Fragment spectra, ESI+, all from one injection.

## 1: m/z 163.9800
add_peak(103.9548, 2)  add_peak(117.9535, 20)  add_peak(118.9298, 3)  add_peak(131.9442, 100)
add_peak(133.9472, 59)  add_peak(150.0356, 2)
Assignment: Reads as inorganic or metal-containing ion. A better scan would help confirm this. Elutes at 0.1 min.

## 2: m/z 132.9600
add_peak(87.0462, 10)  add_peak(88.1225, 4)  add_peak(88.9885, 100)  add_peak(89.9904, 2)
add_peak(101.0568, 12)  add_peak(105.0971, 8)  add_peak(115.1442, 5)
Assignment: Reads as inorganic or metal-containing ion. A better scan would help confirm this. Elutes at 0.1 min.

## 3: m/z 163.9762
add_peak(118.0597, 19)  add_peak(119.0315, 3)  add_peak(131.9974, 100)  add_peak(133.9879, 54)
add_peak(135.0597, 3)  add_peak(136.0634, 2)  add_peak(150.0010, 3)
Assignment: Reads as inorganic or metal-containing ion. A better scan would help confirm this. Elutes at 0.1 min.

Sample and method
Species: Homo sapiens
Instrument: LTQ Orbitrap Velos (Thermo Scientific)
Study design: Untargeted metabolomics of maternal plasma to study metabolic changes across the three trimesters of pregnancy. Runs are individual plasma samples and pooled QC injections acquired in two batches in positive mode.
Material: maternal plasma
Title: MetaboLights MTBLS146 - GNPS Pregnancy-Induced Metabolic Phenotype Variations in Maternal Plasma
